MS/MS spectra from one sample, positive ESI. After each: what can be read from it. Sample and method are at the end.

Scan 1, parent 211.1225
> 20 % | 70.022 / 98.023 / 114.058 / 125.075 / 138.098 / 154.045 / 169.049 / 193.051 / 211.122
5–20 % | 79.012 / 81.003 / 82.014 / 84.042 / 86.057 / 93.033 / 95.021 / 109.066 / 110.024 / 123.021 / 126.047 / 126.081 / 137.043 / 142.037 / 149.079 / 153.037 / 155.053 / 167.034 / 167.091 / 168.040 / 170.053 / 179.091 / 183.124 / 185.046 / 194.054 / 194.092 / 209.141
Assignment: No confident match or formula. Elutes at 243 s.

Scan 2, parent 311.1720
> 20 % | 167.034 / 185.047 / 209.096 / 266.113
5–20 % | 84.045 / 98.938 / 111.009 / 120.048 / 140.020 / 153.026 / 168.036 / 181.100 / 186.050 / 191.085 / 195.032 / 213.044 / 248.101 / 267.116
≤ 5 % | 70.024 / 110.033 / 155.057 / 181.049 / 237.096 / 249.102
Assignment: Mass differences fit C2H7N to 266.113. Fragments with one fitting formula: 84.045 C4H6NO+. Elutes at 259 s.

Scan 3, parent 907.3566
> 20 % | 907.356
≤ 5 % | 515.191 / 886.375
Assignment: Best ion formula, uncertain: C42H60NaO20+. A better scan would help confirm this. Confidence 0.70. Elutes at 394 s.

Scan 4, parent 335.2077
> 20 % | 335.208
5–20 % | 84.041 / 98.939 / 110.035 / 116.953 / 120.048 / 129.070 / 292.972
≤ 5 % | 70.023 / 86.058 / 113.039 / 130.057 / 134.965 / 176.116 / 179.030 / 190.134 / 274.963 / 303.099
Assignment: Fragments with one fitting formula: 113.039 C9H5+, 110.035 C4H4N3O+. Elutes at 268 s.

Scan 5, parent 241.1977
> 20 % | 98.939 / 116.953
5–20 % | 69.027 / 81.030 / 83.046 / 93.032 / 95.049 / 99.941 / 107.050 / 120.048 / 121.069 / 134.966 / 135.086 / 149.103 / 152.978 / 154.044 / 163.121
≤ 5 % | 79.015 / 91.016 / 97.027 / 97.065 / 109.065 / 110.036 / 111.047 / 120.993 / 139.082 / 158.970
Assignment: No confident match or formula. Elutes at 275 s.

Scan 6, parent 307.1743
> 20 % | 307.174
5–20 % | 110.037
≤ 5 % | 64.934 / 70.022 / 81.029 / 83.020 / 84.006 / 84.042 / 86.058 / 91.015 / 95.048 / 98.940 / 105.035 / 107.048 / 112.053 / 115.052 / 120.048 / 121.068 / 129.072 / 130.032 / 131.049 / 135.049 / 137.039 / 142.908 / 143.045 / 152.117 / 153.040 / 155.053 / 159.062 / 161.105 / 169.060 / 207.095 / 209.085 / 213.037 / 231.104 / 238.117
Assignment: Fragments with one fitting formula: 169.060 C7H9N2O3+, 143.045 C5H7N2O3+. Elutes at 240 s.

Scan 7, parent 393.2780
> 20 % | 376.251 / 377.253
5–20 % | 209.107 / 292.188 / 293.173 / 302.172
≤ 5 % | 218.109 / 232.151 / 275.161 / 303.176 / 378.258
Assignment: Mass differences fit NH3 to 376.251. Tentative formulas, best first: C19H41N2O4S+ 0.34. Elutes at 264 s.

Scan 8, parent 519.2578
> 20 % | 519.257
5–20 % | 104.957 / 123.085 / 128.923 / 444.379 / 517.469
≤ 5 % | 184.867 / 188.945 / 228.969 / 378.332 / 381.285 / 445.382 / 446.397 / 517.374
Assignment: Best ion formula, uncertain: C27H34F3N4O3+. A better scan would help confirm this. Elutes at 377 s.

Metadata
Sample origin: Paenibacillus
Instrument: impact HD
Study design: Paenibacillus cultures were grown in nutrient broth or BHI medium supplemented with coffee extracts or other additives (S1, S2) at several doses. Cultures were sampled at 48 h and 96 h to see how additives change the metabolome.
Sample metadata: time: 96 h; medium: Nutrient Broth; material: bacterial culture extract
Project: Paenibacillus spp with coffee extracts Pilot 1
Keywords: Paenibacillus, Coffee
